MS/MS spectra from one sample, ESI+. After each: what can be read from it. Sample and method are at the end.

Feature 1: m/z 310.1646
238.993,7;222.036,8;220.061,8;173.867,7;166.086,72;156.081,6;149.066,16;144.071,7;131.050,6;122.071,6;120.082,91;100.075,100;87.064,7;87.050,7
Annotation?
Best ion formula, uncertain: C16H24NO5+. Observed at 1.2 min.
Fragment ions: 100.075 C5H10NO+; 156.081 C11H10N+; 166.086 C9H12NO2+

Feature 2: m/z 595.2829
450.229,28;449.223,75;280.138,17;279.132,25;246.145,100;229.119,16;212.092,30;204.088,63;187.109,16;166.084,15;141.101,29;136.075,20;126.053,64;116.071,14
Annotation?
Mass differences fit C6H10O4 to 449.223. Formula: undetermined. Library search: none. Observed at 2.6 min.

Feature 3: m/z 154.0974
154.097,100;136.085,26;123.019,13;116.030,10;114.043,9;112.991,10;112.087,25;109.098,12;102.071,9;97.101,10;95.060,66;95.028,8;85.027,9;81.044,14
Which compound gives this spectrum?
Ion C7H12N3O+, likely [M+H]+ of C7H11N3O; structure open. Observed at 2.4 min.

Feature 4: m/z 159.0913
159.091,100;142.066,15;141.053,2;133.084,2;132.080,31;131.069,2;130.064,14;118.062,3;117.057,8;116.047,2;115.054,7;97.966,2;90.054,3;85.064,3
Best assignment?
Best ion formula, uncertain: C10H11N2+. May be an in-source fragment. Observed at 2.5 min.
Fragment ions: 115.054 C9H7+ (CH4N2 lost); 117.057 C8H7N+•; 130.064 C9H8N+ (CH3N lost); 132.080 C9H10N+ (HCN lost); 142.066 C10H8N+ (NH3 lost); 159.091 C10H11N2+ (precursor)

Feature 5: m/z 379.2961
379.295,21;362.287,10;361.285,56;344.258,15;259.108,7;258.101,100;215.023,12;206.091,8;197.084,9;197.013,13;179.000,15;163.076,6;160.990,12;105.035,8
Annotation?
Mass differences fit H2O to 361.285, H2O + NH3 to 344.258. Formula: undetermined. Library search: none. Observed at 3.6 min.

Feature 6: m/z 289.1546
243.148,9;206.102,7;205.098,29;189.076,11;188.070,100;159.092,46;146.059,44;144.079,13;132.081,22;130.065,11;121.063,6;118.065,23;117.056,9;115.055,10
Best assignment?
Likely Trp-C5:0, CCCCC(=O)NC(Cc1c[nH]c2ccccc12)C(=O)O or a close isomer (C16H20N2O3, [M+H]+). Likely class: Carboxylic acids and derivatives. Observed at 3.4 min.
Possible structures for C16H20N2O3 [M+H]+ (probability): Trp-C5:0, CCCCC(=O)NC(Cc1c[nH]c2ccccc12)C(=O)O (18%); 3-(1H-indol-3-yl)-2-(3-methylbutanoylamino)propanoic acid, CC(C)CC(=O)NC(Cc1c[nH]c2ccccc12)C(=O)O (in silico) (9%); N-(2-methylbutanoyl)-tryptophan, CCC(C)C(=O)NC(Cc1c[nH]c2ccccc12)C(=O)O (5%); other (68%)
Fragment ions: 115.055 C9H7+; 118.065 C8H8N+; 130.065 C9H8N+; 132.081 C9H10N+; 159.092 C10H11N2+; 188.070 C11H10NO2+; 243.148 C15H19N2O+ (CH2O2 lost)

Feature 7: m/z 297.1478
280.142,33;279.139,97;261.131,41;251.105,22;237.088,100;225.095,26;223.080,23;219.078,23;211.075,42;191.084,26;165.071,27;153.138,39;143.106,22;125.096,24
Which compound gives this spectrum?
The ion is C19H21O3+. A better scan would help confirm this. Observed at 3.0 min.

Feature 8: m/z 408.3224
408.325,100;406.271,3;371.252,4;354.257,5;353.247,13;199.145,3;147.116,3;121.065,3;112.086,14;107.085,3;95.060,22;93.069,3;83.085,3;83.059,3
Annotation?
Fragments with one fitting formula: 121.065 C8H9O+, 95.060 C5H7N2+. Formula: undetermined. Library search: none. Observed at 3.2 min.

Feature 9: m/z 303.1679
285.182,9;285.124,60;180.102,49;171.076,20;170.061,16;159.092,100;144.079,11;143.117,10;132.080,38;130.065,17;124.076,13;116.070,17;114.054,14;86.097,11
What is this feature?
Best ion formula, uncertain: C15H24N2NaO3+. Another ion of the same compound would help confirm this. Observed at 2.8 min.
Fragment ions: 86.097 C5H12N+; 114.054 C5H8NO2+; 116.070 C5H10NO2+; 124.076 C7H10NO+; 130.065 C9H8N+; 132.080 C9H10N+; 143.117 C7H15N2O+; 159.092 C10H11N2+; 171.076 C7H11N2O3+; 180.102 C10H14NO2+

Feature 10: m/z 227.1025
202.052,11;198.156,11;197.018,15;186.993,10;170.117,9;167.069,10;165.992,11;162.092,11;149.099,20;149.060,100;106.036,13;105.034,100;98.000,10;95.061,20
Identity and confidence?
Mass differences fit C5H8O4 to 95.061. Fragments with one fitting formula: 95.061 C5H7N2+. Formula: undetermined. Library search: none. Observed at 2.0 min.

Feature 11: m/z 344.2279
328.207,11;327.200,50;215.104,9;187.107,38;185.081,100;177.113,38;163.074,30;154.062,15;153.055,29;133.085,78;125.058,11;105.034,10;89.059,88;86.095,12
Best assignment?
Tentatively heptaethylene glycol, OCCOCCOCCOCCOCCOCCOCCO (C14H30O8, [M+NH4]+). The call may need more than this one scan. Observed at 2.7 min.
Possible structures for C14H30O8 [M+NH4]+ (probability): heptaethylene glycol, OCCOCCOCCOCCOCCOCCOCCO (63%); other (37%)
Fragment ions: 89.059 C4H9O2+; 105.034 C7H5O+; 133.085 C6H13O3+; 153.055 C8H9O3+; 154.062 C8H10O3+•; 163.074 C10H11O2+; 185.081 C9H13O4+; 327.200 C14H31O8+ (NH3 lost)

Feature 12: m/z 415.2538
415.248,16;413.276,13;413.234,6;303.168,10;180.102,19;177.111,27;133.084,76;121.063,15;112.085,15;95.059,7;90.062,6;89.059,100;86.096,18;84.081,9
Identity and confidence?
Fragments with one fitting formula: 89.059 C4H9O2+, 84.081 C5H10N+. Commonly read as 89.059 (polyethylene glycol unit), though other structures fit. Formula: undetermined. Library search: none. Observed at 2.8 min.

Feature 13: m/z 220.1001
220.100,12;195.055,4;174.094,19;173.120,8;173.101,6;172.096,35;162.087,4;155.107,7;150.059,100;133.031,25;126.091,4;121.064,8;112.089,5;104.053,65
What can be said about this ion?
Tentatively Met-C4:0, CCCC(=O)NC(CCSC)C(=O)O (C9H17NO3S, [M+H]+). Likely class: Carboxylic acids and derivatives. Observed at 2.9 min.
Possible structures for C9H17NO3S [M+H]+ (probability): Met-C4:0, CCCC(=O)NC(CCSC)C(=O)O (54%); other (46%)
Fragment ions: 104.053 C4H10NS+; 121.064 C8H9O+ (CH9NO2S lost); 133.031 C5H9O2S+ (C4H9NO lost); 150.059 C5H12NO2S+ (C4H6O lost); 155.107 C9H15O2+ (H3NOS lost); 172.096 C8H14NO3+ (CH4S lost); 174.094 C8H16NOS+ (CH2O2 lost); 220.100 C9H18NO3S+ (precursor)

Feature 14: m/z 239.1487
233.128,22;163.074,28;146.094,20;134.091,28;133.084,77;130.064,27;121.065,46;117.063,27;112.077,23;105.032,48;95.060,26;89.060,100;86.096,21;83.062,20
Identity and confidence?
Fragments with one fitting formula: 95.060 C5H7N2+, 89.060 C4H9O2+, 86.096 C5H12N+. Commonly read as 89.060 (polyethylene glycol unit), 86.096 (leucine or isoleucine immonium), though other structures fit. Formula: undetermined. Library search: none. Observed at 2.6 min.

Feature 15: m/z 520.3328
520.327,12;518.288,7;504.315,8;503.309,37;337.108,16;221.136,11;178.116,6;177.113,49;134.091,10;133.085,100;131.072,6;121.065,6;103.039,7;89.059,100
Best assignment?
Likely undecaethylene glycol, OCCOCCOCCOCCOCCOCCOCCOCCOCCOCCOCCO (C22H46O12, [M+NH4]+). Likely class: Organooxygen compounds. A better scan would help confirm this. Observed at 2.8 min.
Possible structures for C22H46O12 [M+NH4]+ (probability): undecaethylene glycol, OCCOCCOCCOCCOCCOCCOCCOCCOCCOCCOCCO (90%); other (10%)
Fragment ions: 89.059 C4H9O2+ (*CCOCCO); 103.039 C4H7O3+; 121.065 C8H9O+; 133.085 C6H13O3+ (*CCOCCOCCO); 177.113 C8H17O4+ (*CCOCCOCCOCCO); 520.327 C22H50NO12+ (precursor)

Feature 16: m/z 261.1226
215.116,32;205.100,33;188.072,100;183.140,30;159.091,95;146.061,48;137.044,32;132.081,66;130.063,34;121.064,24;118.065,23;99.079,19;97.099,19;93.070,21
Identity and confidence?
The ion is C14H17N2O3+. A better scan would help confirm this. Observed at 3.1 min.

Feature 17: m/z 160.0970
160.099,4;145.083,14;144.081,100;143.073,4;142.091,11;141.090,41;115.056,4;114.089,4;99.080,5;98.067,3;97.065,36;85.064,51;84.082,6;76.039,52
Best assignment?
Ion C7H14NO3+, likely [M+H]+ of C7H13NO3; structure open. Much of the strong signal is not assigned to this ion. Observed at 2.6 min.

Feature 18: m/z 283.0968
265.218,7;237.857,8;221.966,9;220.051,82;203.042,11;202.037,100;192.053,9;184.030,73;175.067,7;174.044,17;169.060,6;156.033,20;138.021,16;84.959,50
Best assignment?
Probably not a sample metabolite as such: calcium adduct ion, CaC11H19N2O4+. Observed at 1.3 min.

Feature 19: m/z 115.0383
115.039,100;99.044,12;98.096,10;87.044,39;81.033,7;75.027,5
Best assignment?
Mass differences fit CO to 87.044. Fragments with one fitting formula: 99.044 C5H7O2+, 87.044 C4H7O2+. Formula: undetermined. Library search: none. Observed at 0.9 min.

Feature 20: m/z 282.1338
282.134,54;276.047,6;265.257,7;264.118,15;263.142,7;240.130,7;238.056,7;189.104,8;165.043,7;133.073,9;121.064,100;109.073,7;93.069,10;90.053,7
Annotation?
Best ion formula, uncertain: C14H20NO5+. Observed at 0.8 min.
Fragment ions: 93.069 C7H9+; 121.064 C8H9O+; 282.134 C14H20NO5+ (precursor)

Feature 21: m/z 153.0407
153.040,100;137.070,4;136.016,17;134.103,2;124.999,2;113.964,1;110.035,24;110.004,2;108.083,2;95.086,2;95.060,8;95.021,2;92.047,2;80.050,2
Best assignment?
Ion C5H5N4O2+, likely [M+H]+ of C5H4N4O2; structure open. Observed at 0.6 min.

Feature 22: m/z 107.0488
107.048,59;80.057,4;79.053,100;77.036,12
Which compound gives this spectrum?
The ion is C7H7O+. A better scan would help confirm this. Observed at 1.1 min.

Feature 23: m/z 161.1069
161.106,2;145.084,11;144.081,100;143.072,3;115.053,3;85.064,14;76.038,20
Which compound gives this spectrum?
Best ion formula, uncertain: C10H13N2+. Another ion of the same compound would help confirm this. Observed at 2.6 min.
Fragment ions: 144.081 C10H10N+ (NH3 lost); 161.106 C10H13N2+ (precursor)

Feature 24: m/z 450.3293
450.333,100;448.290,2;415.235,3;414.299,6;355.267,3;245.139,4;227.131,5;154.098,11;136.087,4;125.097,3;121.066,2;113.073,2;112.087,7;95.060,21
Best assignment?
Fragments with one fitting formula: 154.098 C7H12N3O+, 136.087 C7H10N3+, 112.087 C5H10N3+, 95.060 C5H7N2+. Formula: undetermined. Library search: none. Observed at 3.6 min.

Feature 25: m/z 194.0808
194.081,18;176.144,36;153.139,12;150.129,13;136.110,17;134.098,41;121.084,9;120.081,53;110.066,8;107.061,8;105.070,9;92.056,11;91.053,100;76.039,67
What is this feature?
Tentatively Phenylacetylglycine, O=C(O)CNC(=O)Cc1ccccc1 (C10H11NO3, [M+H]+). Observed at 2.8 min.
Possible structures for C10H11NO3 [M+H]+ (probability): Phenylacetylglycine, O=C(O)CNC(=O)Cc1ccccc1 (56%); other (44%)
Fragment ions: 76.039 C2H6NO2+; 91.053 C7H7+; 105.070 C8H9+ (C2H3NO3 lost); 120.081 C8H10N+ (C2H2O3 lost); 194.081 C10H12NO3+ (precursor)

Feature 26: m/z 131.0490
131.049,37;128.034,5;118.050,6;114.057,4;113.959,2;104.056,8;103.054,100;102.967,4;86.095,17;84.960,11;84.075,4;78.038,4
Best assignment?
Mass differences fit CO to 103.054. Fragments with one fitting formula: 103.054 C8H7+. Formula: undetermined. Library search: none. Observed at 1.0 min.

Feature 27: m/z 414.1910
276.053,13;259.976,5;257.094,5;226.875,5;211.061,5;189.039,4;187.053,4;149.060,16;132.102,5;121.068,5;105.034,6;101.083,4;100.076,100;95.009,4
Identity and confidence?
Best ion formula, uncertain: C23H28NO6+. Observed at 1.4 min.
Fragment ions: 100.076 C5H10NO+; 105.034 C7H5O+; 132.102 C6H14NO2+; 149.060 C9H9O2+; 189.039 C7H9O6+; 211.061 C10H11O5+

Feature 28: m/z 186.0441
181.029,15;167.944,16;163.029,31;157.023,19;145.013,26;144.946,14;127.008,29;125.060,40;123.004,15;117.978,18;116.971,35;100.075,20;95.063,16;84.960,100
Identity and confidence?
Formula: undetermined. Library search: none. Observed at 2.3 min.

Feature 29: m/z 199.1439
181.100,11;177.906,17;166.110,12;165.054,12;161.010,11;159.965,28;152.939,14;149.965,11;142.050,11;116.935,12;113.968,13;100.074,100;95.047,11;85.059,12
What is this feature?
Possibly a dimer of the ion at 100.074. Formula: undetermined. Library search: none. Observed at 1.6 min.

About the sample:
Organism or sample type: Homo sapiens
Instrument: maXis
Sample: treatment: antibiotic use within <1 week; material: stool; clinical group: vaginal birth; extract: 90% EtOH
Study: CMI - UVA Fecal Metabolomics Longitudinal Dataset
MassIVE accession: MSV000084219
